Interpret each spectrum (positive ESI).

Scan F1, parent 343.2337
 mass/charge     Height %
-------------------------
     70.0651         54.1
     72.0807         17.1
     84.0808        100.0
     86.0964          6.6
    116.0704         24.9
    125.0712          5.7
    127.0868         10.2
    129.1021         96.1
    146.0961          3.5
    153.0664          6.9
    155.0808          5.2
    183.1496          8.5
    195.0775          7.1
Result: Tentatively Lys-Val-Pro, CC(C)C(NC(=O)C(N)CCCCN)C(=O)N1CCCC1C(=O)O or a related isomer (C16H30N4O4, [M+H]+). It comes off at 627 s. Energy setting: 50.
Candidates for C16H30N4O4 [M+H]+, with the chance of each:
- Lys-Val-Pro, CC(C)C(NC(=O)C(N)CCCCN)C(=O)N1CCCC1C(=O)O (0.38)
- Val-Lys-Pro, CC(C)C(N)C(=O)NC(CCCCN)C(=O)N1CCCC1C(=O)O (0.03)
- none of these (0.59)
Peak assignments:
- 70.0651 = C4H8N+
- 72.0807 = C4H10N+
- 84.0808 = C5H10N+
- 86.0964 = C5H12N+
- 116.0704 = C5H10NO2+
- 125.0712 = C6H9N2O+
- 127.0868 = C6H11N2O+
- 129.1021 = C6H13N2O+
- 153.0664 = C7H9N2O2+ (C9H22N2O2 lost)
- 155.0808 = C7H11N2O2+ (C9H20N2O2 lost)
- 183.1496 = C10H19N2O+ (C6H12N2O3 lost)

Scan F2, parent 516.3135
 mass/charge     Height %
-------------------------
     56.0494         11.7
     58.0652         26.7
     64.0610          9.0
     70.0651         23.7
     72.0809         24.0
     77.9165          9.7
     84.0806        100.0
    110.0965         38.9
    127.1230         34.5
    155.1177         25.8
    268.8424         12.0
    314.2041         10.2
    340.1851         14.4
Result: Likely formula C22H41N7O7 ([M+H]+, ion C22H42N7O7+). Likely class: Polypeptides. A better scan would help confirm this. It comes off at 627 s. Energy setting: 50.
Candidates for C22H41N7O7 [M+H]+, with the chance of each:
- CCC(C)C(NC(=O)C(NC(=O)C(N)CCC(=O)O)C(C)C)C(=O)NC(CCCNC(=N)N)C(=O)O (in silico) (0.12)
- none of these (0.88)
Peak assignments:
- 56.0494 = C3H6N+
- 58.0652 = C3H8N+
- 70.0651 = C4H8N+
- 72.0809 = C4H10N+
- 84.0806 = C5H10N+
- 110.0965 = C7H12N+
- 127.1230 = C7H15N2+
- 155.1177 = C8H15N2O+
- 314.2041 = C10H28N5O6+
- 340.1851 = C14H24N6O4+•

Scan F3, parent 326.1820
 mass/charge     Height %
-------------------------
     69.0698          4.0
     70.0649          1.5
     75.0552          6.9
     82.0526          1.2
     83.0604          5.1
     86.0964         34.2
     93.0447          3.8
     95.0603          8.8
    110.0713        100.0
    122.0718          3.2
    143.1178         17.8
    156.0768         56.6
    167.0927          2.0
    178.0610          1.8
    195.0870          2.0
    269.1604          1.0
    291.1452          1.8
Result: Tentatively CCC(C)C(NC(=O)CN)C(=O)NC(Cc1cnc[nH]1)C(=O)O or a related isomer (C14H23N5O4, [M+H]+). It comes off at 627 s. Energy setting: 50.
Candidates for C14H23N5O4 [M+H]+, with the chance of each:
- CCC(C)C(NC(=O)CN)C(=O)NC(Cc1cnc[nH]1)C(=O)O (0.38)
- CC(C)CC(NC(=O)CN)C(=O)NC(Cc1cnc[nH]1)C(=O)O (0.05)
- none of these (0.57)
Peak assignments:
- 69.0698 = C5H9+
- 75.0552 = C2H7N2O+
- 83.0604 = C4H7N2+
- 86.0964 = C5H12N+
- 95.0603 = C5H7N2+
- 110.0713 = C5H8N3+
- 143.1178 = C7H15N2O+ (C7H9N3O3 lost)
- 156.0768 = C6H10N3O2+ (C8H14N2O2 lost)

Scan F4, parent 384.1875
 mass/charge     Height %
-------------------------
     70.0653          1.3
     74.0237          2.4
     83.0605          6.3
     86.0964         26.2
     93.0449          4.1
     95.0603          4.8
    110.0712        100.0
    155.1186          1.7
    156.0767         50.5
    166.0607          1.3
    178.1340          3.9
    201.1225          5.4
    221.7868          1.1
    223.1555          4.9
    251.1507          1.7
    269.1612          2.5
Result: Tentatively CC(C)CC(NC(=O)C(N)Cc1cnc[nH]1)C(=O)NC(CC(=O)O)C(=O)O or a related isomer (C16H25N5O6, [M+H]+). It comes off at 628 s. Energy setting: 50.
Candidates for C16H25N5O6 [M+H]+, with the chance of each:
- CC(C)CC(NC(=O)C(N)Cc1cnc[nH]1)C(=O)NC(CC(=O)O)C(=O)O (0.11)
- CCC(C)C(NC(=O)C(N)Cc1cnc[nH]1)C(=O)NC(CC(=O)O)C(=O)O (0.06)
- none of these (0.83)
Peak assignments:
- 83.0605 = C4H7N2+
- 86.0964 = C5H12N+
- 93.0449 = C5H5N2+
- 95.0603 = C5H7N2+
- 110.0712 = C5H8N3+
- 156.0767 = C6H10N3O2+
- 201.1225 = C9H17N2O3+ (C7H9N3O3 lost)
- 223.1555 = C11H19N4O+ (C5H7NO5 lost)

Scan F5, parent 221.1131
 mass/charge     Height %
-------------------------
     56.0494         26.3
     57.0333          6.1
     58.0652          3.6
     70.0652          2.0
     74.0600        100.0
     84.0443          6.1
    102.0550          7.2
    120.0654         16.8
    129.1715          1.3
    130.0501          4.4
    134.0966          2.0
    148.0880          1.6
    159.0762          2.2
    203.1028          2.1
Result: Tentatively threonyl-threonine, CC(O)C(N)C(=O)NC(C(=O)O)C(C)O or a related isomer (C8H16N2O5, [M+H]+). It comes off at 628 s. Energy setting: 50.
Candidates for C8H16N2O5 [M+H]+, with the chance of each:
- threonyl-threonine, CC(O)C(N)C(=O)NC(C(=O)O)C(C)O (0.67)
- CC(O)C(N)C(=O)OC(C)C(N)C(=O)O (0.03)
- none of these (0.30)
Peak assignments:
- 56.0494 = C3H6N+ (C5H11NO5 lost)
- 57.0333 = C3H5O+ (C5H12N2O4 lost)
- 74.0600 = C3H8NO+ (C5H9NO4 lost)
- 84.0443 = C4H6NO+ (C4H11NO4 lost)
- 102.0550 = C4H8NO2+ (C4H9NO3 lost)
- 120.0654 = C4H10NO3+ (C4H7NO2 lost)
- 130.0501 = C5H8NO3+ (C3H9NO2 lost)

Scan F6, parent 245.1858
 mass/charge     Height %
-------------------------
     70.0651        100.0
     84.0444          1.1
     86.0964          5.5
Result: Likely formula C12H24N2O3 ([M+H]+, ion C12H25N2O3+). Likely class: Carboxylic acids and derivatives. The spectrum may be mixed. It comes off at 628 s. Energy setting: 50.
Candidates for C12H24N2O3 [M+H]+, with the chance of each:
- Leucylleucine, CC(C)CC(N)C(=O)NC(CC(C)C)C(=O)O (0.21)
- Ornithine-C7:0, CCCCCCC(=O)NC(CCCN)C(=O)O (0.04)
- H-Leu-Ile-OH, CCC(C)C(NC(=O)C(N)CC(C)C)C(=O)O (0.04)
- none of these (0.71)
Peak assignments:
- 70.0651 = C4H8N+ (C8H17NO3 lost)
- 86.0964 = C5H12N+ (C7H13NO3 lost)

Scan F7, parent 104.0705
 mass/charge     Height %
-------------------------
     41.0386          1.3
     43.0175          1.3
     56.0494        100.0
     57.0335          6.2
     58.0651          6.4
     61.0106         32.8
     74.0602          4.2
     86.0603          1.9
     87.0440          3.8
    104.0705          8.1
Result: Likely formula C4H9NO2 ([M+H]+, ion C4H10NO2+). It comes off at 628 s. Energy setting: 50.
Candidates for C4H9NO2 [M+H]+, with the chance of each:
- (3-aminooxetan-3-yl)methanol, NC1(CO)COC1 (0.11)
- none of these (0.89)
Peak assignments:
- 56.0494 = C3H6N+ (CH4O2 lost)
- 57.0335 = C3H5O+ (CH5NO lost)
- 58.0651 = C3H8N+ (CH2O2 lost)
- 74.0602 = C3H8NO+ (CH2O lost)
- 104.0705 = precursor

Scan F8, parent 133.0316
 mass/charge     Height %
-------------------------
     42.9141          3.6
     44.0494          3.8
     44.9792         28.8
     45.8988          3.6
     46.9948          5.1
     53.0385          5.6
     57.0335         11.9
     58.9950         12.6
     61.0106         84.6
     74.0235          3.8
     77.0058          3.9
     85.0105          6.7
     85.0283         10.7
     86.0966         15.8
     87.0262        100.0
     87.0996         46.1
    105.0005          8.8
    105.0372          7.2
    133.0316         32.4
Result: Neutral losses: CH2O2 to 87.0262. Low-mass fragments fit 85.0283 C4H5O2+, 57.0335 C3H5O+, 53.0385 C4H5+. The spectrum may be mixed. It comes off at 629 s. Energy setting: 50.

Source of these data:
Organism or sample type: Escherichia coli
MS platform: Thermo Orbitrap Exploris 240
Run details: time: 0 h; material: culture supernatant; dose: 4x MIC; strain: clinical isolate
Dataset: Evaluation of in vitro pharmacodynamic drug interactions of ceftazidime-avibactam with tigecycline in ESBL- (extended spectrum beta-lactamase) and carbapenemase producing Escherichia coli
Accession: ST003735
